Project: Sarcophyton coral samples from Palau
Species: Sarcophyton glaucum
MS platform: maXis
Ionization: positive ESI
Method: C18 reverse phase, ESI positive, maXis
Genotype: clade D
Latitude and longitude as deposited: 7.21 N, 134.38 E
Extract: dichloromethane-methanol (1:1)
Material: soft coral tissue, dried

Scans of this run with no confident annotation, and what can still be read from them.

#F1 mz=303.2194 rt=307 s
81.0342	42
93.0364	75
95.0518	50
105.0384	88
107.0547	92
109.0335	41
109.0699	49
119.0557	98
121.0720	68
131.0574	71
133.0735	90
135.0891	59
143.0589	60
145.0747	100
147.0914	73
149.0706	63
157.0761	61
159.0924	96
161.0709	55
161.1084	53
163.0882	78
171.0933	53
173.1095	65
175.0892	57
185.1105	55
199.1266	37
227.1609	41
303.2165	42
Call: Formula: undetermined. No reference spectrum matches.

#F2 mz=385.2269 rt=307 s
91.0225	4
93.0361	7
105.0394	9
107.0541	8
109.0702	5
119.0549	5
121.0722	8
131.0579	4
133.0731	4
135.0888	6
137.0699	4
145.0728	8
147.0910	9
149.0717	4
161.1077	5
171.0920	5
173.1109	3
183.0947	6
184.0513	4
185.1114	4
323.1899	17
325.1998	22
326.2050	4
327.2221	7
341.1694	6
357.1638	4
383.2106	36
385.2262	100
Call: By mass alone: 171.0920 C11H11N2+, 161.1077 C10H13N2+. Formula: undetermined. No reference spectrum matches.

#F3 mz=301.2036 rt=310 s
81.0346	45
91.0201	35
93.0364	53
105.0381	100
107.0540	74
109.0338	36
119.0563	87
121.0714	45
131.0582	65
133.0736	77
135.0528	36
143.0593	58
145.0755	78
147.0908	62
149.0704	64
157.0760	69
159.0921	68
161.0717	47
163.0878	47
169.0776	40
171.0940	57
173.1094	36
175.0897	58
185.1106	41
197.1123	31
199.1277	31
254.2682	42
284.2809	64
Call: By mass alone: 145.0755 C9H9N2+. Formula: undetermined. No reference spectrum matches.

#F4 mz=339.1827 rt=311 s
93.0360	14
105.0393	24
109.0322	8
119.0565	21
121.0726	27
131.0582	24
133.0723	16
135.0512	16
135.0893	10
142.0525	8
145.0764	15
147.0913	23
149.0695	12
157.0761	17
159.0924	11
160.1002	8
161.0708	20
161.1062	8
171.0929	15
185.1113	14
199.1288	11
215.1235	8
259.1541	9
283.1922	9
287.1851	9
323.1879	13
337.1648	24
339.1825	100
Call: By mass alone: 145.0764 C9H9N2+. Formula: undetermined. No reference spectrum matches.

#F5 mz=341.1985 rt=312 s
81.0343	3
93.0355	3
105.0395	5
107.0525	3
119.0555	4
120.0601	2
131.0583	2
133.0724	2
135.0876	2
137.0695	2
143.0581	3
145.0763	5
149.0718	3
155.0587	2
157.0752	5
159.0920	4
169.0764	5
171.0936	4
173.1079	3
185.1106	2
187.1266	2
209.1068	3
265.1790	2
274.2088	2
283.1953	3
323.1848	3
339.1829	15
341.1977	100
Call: By mass alone: 169.0764 C11H9N2+, 145.0763 C9H9N2+. Formula: undetermined. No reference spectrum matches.

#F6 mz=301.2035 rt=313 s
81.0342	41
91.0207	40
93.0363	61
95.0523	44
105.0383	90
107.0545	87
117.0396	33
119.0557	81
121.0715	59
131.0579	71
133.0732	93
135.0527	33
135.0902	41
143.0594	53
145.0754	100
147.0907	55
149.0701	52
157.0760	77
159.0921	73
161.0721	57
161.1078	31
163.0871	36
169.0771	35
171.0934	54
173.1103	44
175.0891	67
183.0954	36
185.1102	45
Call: By mass alone: 161.1078 C10H13N2+. Formula: undetermined. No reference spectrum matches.

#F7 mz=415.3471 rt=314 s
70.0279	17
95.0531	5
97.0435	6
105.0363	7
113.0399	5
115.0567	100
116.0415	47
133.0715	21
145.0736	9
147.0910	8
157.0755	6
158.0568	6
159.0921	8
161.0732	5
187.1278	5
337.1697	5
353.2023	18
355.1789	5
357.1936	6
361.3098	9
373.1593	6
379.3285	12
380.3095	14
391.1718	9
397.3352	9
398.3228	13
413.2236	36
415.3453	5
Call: Losses from the precursor: H2O + NH3 to 380.3095. Formula: undetermined. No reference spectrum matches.

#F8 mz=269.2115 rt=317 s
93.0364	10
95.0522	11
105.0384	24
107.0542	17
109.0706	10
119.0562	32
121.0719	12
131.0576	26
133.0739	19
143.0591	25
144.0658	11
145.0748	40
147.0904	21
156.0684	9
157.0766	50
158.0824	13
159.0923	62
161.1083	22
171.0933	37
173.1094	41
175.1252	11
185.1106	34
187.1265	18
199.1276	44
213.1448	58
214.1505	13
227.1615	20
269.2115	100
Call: Formula: undetermined. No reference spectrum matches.

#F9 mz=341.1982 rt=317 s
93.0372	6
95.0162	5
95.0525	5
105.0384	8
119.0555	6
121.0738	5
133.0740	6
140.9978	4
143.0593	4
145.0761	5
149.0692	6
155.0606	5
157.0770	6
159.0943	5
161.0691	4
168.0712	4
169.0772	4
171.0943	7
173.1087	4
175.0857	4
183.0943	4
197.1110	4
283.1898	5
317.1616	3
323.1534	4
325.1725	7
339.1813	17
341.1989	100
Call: By mass alone: 145.0761 C9H9N2+. Formula: undetermined. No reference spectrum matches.

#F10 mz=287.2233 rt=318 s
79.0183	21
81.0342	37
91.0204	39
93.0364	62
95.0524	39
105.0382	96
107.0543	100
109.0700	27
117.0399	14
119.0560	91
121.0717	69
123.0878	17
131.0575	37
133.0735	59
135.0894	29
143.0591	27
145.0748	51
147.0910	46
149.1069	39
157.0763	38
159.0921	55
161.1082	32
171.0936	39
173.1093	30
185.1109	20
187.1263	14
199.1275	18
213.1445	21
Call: By mass alone: 149.1069 C9H13N2+, 79.0183 C5H3O+. Formula: undetermined. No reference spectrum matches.

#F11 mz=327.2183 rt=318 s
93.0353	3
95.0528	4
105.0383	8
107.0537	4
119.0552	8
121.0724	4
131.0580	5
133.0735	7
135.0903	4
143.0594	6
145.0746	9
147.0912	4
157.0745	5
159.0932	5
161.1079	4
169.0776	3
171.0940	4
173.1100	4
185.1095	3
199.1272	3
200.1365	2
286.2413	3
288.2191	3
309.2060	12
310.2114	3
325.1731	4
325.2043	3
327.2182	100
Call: Losses from the precursor: H2O to 309.2060. By mass alone: 161.1079 C10H13N2+. Formula: undetermined. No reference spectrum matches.

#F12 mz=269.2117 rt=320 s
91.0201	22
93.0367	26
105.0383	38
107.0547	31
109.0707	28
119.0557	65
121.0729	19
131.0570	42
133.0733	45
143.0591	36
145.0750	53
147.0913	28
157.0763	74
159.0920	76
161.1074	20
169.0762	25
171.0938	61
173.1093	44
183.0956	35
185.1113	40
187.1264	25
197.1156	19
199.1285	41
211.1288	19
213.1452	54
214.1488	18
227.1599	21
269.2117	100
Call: Formula: undetermined. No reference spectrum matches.

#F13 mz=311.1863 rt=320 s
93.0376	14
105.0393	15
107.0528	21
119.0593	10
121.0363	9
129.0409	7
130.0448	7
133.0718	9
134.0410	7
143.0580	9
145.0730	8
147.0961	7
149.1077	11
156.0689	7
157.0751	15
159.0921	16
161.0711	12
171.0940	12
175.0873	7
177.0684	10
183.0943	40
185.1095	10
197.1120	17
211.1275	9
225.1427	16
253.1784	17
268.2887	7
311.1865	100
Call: By mass alone: 149.1077 C9H13N2+. Formula: undetermined. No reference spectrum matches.

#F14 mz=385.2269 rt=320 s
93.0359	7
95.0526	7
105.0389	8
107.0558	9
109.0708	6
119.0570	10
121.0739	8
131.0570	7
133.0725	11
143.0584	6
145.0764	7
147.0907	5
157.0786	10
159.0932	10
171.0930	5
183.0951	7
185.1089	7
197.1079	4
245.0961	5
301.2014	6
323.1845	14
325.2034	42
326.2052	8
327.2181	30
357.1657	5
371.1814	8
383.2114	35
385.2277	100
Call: By mass alone: 145.0764 C9H9N2+. Formula: undetermined. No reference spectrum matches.

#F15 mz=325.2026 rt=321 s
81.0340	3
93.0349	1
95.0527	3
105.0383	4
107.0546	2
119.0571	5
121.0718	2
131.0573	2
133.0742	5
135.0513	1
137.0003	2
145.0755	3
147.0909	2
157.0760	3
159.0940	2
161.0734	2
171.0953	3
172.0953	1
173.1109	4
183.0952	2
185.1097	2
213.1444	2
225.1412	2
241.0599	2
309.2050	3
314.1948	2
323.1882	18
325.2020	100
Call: By mass alone: 145.0755 C9H9N2+, 81.0340 C5H5O+. Formula: undetermined. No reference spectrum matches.

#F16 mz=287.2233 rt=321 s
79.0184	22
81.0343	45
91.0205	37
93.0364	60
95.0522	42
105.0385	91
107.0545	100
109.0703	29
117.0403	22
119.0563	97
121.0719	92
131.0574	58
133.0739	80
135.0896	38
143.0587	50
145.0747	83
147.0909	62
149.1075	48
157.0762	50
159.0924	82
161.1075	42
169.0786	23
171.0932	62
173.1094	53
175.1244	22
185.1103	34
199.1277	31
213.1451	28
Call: By mass alone: 161.1075 C10H13N2+, 149.1075 C9H13N2+, 79.0184 C5H3O+. Formula: undetermined. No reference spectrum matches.

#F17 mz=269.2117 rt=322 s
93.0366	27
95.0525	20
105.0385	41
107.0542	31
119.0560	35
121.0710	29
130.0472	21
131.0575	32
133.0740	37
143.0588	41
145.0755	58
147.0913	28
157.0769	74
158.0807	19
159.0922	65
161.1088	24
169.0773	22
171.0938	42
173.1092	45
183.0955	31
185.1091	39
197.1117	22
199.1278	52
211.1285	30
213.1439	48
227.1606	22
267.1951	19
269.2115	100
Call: Formula: undetermined. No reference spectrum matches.

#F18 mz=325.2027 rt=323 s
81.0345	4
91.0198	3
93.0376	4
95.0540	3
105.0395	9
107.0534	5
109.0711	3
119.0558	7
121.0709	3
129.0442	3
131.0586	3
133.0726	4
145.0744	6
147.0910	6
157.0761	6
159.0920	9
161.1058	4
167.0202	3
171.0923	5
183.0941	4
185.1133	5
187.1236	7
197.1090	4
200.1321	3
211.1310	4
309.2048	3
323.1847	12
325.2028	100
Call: By mass alone: 171.0923 C11H11N2+, 129.0442 C8H5N2+. Formula: undetermined. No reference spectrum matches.

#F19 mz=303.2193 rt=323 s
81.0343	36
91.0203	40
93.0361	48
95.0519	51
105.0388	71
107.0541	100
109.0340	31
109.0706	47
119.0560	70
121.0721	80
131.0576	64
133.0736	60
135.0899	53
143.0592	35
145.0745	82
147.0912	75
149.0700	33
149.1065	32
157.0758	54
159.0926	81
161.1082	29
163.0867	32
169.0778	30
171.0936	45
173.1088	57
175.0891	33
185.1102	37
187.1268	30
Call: Formula: undetermined. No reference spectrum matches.
